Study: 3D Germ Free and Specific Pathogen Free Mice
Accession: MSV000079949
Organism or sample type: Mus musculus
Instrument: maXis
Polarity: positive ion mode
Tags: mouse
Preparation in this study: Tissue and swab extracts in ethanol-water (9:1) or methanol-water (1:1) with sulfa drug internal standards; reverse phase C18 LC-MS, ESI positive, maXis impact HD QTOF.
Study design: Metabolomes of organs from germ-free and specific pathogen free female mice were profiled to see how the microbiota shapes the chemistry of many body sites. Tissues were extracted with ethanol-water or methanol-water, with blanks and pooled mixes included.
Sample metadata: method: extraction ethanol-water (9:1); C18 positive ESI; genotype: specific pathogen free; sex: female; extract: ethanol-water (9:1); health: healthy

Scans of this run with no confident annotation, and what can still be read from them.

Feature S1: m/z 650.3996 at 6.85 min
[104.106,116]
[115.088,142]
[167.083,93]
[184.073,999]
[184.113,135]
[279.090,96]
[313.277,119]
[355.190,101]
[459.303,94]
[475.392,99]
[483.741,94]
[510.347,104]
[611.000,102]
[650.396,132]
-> Tentative composition C32H61NO10P+. A better scan would help confirm this. Estimated probability 0.56.
Annotated peaks: m/z 167.083 C6H16O3P+; m/z 184.113 C13H14N+; m/z 313.277 C22H35N+•; m/z 475.392 C27H56O4P+; m/z 510.347 C29H51O5P+•; m/z 650.396 C32H61NO10P+ (precursor)

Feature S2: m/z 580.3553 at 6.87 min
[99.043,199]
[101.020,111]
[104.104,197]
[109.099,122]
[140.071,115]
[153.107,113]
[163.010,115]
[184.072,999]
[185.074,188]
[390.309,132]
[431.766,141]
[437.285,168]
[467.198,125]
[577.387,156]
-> Unknown.

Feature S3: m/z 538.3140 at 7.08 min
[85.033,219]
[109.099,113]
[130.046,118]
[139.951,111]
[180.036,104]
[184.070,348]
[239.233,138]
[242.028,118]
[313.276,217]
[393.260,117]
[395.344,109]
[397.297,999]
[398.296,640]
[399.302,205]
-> Tentative composition C25H49NO9P+. Class: Glycerophospholipids. Estimated probability 0.74.
Annotated peaks: m/z 313.276 C22H35N+•; m/z 397.297 C23H41O5+

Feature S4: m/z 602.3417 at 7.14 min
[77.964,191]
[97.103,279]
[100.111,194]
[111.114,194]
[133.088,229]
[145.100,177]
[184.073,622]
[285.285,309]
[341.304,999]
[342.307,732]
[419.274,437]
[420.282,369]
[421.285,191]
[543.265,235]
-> Low-mass fragments fit 145.100 C11H13+.

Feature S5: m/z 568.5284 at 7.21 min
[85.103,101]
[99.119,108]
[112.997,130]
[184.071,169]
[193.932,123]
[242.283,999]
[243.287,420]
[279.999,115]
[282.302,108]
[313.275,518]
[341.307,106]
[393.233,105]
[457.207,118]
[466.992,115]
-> Tentative composition C35H70NO4+. Some main peaks are unassigned, so the spectrum may be mixed.

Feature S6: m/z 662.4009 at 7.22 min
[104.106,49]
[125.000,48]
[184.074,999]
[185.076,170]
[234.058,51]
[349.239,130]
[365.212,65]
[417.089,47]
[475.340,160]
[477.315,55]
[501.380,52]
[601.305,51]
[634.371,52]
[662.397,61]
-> C33H61NO10P+; most likely C33H60NO10P as [M+H]+. No structure assigned. Class: Glycerophospholipids. Estimated probability 0.73.
Annotated peaks: m/z 104.106 C5H14NO+; m/z 125.000 C2H6O4P+; m/z 349.239 C21H33O4+; m/z 475.340 C29H47O5+; m/z 501.380 C28H53O7+; m/z 634.371 C31H57NO10P+ (C2H4 lost); m/z 662.397 C33H61NO10P+ (precursor)

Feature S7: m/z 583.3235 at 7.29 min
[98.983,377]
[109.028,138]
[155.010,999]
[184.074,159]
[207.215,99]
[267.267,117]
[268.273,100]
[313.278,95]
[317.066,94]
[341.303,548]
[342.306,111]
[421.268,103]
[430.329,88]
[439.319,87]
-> A weak lead: LPI 18:0, C27H53O12P, [M+H-H2O]+. Estimated probability 0.57.
Annotated peaks: m/z 109.028 C6H5O2+; m/z 155.010 C3H8O5P+; m/z 267.267 C18H35O+; m/z 439.319 C22H48O6P+

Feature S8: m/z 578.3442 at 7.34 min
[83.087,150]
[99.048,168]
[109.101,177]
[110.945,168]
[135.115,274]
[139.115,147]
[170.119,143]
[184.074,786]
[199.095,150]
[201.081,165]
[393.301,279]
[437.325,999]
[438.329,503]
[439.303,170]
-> The ion is C28H53NO9P+.

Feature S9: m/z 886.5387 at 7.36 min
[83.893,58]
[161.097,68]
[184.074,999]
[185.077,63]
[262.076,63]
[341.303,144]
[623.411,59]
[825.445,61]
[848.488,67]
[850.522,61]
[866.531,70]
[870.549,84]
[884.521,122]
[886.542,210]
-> Tentative composition C46H81NO13P+. A better scan would help confirm this. Estimated probability 0.77.
Annotated peaks: m/z 161.097 C11H13O+; m/z 341.303 C21H41O3+; m/z 850.522 C46H77NO11P+ (2 H2O lost); m/z 886.542 C46H81NO13P+ (precursor)
Ranked candidates for C46H80NO13P [M+H]+: 0.06 CCCCCC(O)C=CC1OC(O)CC(O)C1CC=CCCCC(=O)OC(COC(=O)CCCCCCCCc1oc(CCC)c(C)c1C)COP(=O)([O-])OCC[N+](C)(C)C; 0.06 CCCCCC(O)C=CC1OC(O)CC(O)C1CC=CCCCC(=O)OCC(COP(=O)([O-])OCC[N+](C)(C)C)OC(=O)CCCCCCCCc1oc(CCC)c(C)c1C; 0.03 CCCCCC(O)C=CC1C(O)CC(O)C1CC(=O)CCCCC(=O)OCC(COP(=O)([O-])OCC[N+](C)(C)C)OC(=O)CCCCCCCCc1oc(CCC)c(C)c1C; 0.85 none of these

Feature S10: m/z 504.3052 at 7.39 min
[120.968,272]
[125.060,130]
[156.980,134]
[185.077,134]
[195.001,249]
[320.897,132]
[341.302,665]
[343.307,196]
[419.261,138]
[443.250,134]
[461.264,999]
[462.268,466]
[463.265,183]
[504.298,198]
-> Probably LPE 18:0, C23H48NO7P, as [M+Na]+.

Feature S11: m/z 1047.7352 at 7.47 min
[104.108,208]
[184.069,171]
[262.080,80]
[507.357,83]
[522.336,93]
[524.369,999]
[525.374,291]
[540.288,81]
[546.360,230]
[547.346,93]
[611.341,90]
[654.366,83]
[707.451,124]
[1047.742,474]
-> The ion is C52H109N2O14P2+. A better scan would help confirm this. Some main peaks are unassigned, so the spectrum may be mixed.

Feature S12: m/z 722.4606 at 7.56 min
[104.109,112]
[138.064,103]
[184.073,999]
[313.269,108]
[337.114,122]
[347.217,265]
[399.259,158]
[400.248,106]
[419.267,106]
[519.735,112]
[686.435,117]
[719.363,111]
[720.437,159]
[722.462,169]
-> Tentative composition C36H69NO11P+. A better scan would help confirm this. Estimated probability 0.73.
Annotated peaks: m/z 400.248 C17H39NO7P+; m/z 686.435 C36H65NO9P+ (2 H2O lost); m/z 722.462 C36H69NO11P+ (precursor)

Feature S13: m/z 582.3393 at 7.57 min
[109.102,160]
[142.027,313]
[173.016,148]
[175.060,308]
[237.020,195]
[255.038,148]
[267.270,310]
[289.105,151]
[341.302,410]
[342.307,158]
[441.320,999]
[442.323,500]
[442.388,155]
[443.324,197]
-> Neutral losses: C2H8NO4P to 441.320. Low-mass fragments fit 109.102 C8H13+.

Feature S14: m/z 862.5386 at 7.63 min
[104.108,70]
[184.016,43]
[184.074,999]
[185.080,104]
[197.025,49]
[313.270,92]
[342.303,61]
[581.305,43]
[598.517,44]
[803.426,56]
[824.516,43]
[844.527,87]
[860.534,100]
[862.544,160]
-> Tentative composition C44H81NO13P+. A better scan would help confirm this. Estimated probability 0.73.
Annotated peaks: m/z 184.016 C7H7NO3P+; m/z 862.544 C44H81NO13P+ (precursor)

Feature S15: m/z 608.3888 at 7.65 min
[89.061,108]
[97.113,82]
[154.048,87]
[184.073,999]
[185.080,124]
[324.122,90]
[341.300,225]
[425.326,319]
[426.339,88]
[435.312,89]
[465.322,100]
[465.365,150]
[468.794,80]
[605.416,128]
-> Tentative composition C30H59NO9P+. A better scan would help confirm this. Estimated probability 0.67.
Annotated peaks: m/z 185.080 C9H13O4+; m/z 425.326 C25H45O5+; m/z 465.322 C27H45O6+

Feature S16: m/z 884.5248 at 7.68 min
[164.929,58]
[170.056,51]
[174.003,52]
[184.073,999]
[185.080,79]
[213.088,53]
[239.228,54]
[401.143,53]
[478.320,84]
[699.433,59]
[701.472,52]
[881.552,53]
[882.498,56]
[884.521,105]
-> Tentative composition C46H79NO13P+. A better scan would help confirm this. Estimated probability 0.77.
Annotated peaks: m/z 174.003 C5H4NO6+; m/z 185.080 C9H13O4+; m/z 213.088 C7H18O5P+; m/z 884.521 C46H79NO13P+ (precursor)

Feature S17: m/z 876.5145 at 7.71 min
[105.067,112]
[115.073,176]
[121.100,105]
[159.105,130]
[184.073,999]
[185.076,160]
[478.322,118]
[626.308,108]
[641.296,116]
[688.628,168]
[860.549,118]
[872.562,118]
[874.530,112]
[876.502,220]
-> Unassigned.

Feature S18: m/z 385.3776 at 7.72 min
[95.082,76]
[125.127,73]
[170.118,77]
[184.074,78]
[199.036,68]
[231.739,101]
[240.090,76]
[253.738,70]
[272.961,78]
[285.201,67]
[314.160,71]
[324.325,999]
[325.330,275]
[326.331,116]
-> Tentative composition C23H49N2O2+. A better scan would help confirm this. Estimated probability 0.79.
Annotated peaks: m/z 170.118 C9H16NO2+; m/z 324.325 C21H42NO+ (C2H7NO lost)
Ranked candidates for C23H48N2O2 [M+H]+: 0.13 N,N-dimethyl-3-(octadecanoylamino)propan-1-amine oxide, CCCCCCCCCCCCCCCCCC(=O)NCCC[N+](C)(C)[O-]; 0.87 none of these

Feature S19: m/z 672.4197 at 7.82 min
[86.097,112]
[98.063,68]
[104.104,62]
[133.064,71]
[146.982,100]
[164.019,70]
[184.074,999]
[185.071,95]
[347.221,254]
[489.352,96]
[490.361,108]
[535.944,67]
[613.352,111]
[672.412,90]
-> Tentative composition C33H64NNaO9P+. Estimated probability 0.74.
Annotated peaks: m/z 86.097 C5H12N+; m/z 133.064 C9H9O+; m/z 146.982 C2H5NaO4P+; m/z 164.019 C4H6NO6+; m/z 490.361 C24H54NNaO5P+

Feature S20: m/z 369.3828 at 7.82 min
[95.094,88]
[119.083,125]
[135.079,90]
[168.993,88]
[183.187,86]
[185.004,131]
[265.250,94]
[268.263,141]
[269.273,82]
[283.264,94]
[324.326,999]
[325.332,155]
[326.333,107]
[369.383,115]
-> C23H49N2O+; most likely C23H48N2O as [M+H]+. No structure assigned. Estimated probability 0.80.
Annotated peaks: m/z 183.187 C11H23N2+; m/z 268.263 C17H34NO+; m/z 324.326 C21H42NO+ (C2H7N lost); m/z 369.383 C23H49N2O+ (precursor)
Ranked candidates for C23H48N2O [M+H]+: 0.39 Stearamidopropyl dimethylamine, CCCCCCCCCCCCCCCCCC(=O)NCCCN(C)C; 0.17 N-[3-(dimethylamino)propyl]-16-methylheptadecanamide, CC(C)CCCCCCCCCCCCCCC(=O)NCCCN(C)C; 0.04 N-[1-(dimethylamino)propan-2-yl]octadecanamide, CCCCCCCCCCCCCCCCCC(=O)NC(C)CN(C)C; 0.40 none of these

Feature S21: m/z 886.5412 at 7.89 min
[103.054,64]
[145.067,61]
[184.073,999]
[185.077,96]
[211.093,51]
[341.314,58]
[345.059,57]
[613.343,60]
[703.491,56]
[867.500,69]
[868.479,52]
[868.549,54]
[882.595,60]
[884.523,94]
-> Tentative composition C46H81NO13P+. Estimated probability 0.75.
Annotated peaks: m/z 103.054 C8H7+

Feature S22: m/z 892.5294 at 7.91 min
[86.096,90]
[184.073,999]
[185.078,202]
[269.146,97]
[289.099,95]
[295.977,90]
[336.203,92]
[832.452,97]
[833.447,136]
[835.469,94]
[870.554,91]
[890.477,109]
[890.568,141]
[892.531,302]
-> Tentative composition C46H80NNaO12P+. Another ion of the same compound would help confirm this. Estimated probability 0.77.
Annotated peaks: m/z 86.096 C5H12N+; m/z 295.977 C5H8NNaO10P+; m/z 336.203 C15H30NO7+; m/z 835.469 C43H73NaO12P+ (C3H7N lost); m/z 892.531 C46H80NNaO12P+ (precursor)

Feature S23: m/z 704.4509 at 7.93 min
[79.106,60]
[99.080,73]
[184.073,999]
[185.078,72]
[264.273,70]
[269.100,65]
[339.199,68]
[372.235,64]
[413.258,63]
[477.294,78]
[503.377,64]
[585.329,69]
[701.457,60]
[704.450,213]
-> A weak lead: PS 30:2, C36H66NO10P, [M+H]+. Estimated probability 0.57.
Annotated peaks: m/z 99.080 C6H11O+; m/z 269.100 C13H17O6+; m/z 704.450 C36H67NO10P+ (precursor)

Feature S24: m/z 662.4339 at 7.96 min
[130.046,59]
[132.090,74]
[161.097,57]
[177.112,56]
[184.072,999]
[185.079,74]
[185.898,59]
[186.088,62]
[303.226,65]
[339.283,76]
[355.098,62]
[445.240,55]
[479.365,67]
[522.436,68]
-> Tentative composition C34H65NO9P+. A better scan would help confirm this. Estimated probability 0.71.
Annotated peaks: m/z 161.097 C11H13O+; m/z 479.365 C29H52O3P+

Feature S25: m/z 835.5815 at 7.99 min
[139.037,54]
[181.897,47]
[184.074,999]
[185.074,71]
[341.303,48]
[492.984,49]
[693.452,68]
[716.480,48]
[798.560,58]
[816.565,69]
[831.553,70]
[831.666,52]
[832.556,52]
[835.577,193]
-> Tentative composition C43H84N2O11P+. A better scan would help confirm this. Estimated probability 0.72.

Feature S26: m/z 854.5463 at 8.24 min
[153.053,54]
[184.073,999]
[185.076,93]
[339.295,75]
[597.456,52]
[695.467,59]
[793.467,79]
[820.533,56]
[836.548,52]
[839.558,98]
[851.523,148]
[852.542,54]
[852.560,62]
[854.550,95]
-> Tentative composition C46H79NO11P+. What was isolated is the M+2 isotope of that ion. Estimated probability 0.51.

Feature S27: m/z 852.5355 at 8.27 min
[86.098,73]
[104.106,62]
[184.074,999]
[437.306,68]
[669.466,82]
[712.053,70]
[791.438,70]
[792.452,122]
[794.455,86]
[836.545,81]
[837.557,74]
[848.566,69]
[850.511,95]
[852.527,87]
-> Tentative composition C46H79NO11P+. Estimated probability 0.57.
Annotated peaks: m/z 104.106 C5H14NO+; m/z 437.306 C29H41O3+; m/z 792.452 C43H69O11P+•

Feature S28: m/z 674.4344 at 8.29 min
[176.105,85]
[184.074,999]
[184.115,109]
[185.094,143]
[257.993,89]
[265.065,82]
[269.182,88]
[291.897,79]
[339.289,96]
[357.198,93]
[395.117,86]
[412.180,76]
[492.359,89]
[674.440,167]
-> Tentative composition C35H65NO9P+. A better scan would help confirm this. Estimated probability 0.73.
Annotated peaks: m/z 185.094 C6H18O4P+; m/z 339.289 C21H39O3+; m/z 492.359 C29H51NO3P+; m/z 674.440 C35H65NO9P+ (precursor)

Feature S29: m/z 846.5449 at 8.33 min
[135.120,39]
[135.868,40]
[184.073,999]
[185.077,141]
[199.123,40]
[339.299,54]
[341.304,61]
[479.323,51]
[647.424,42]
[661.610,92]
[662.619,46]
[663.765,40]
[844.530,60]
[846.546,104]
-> The ion is C44H81NO12P+. A better scan would help confirm this. Estimated probability 0.91.
Annotated peaks: m/z 341.304 C21H41O3+; m/z 479.323 C24H47O9+; m/z 661.610 C43H81O4+; m/z 846.546 C44H81NO12P+ (precursor)
Ranked candidates for C44H80NO12P [M+H]+: 0.03 CCCCCCCCCCCCCCCC(=O)OCC(COP(=O)([O-])OCC[N+](C)(C)C)OC(=O)CCCC=CCC1C2CC(OO2)C1C=CC(CCCCC)OO; 0.03 CCCCCCC=CCCCCCCCC(=O)OC(COC(=O)CCCC=CCC1C(O)CC(O)OC1C=CC(O)CCCCC)COP(=O)([O-])OCC[N+](C)(C)C; 0.03 CCCCCCC=CCCCCCCCC(=O)OCC(COP(=O)([O-])OCC[N+](C)(C)C)OC(=O)CCCC=CCC1C(O)CC(O)OC1C=CC(O)CCCCC; 0.03 CCC=CCC(O)C=CC1OC(O)CC(O)C1CC=CCCCC(=O)OC(COC(=O)CCCCCCCCCCCCCCC)COP(=O)([O-])OCC[N+](C)(C)C; 0.88 none of these
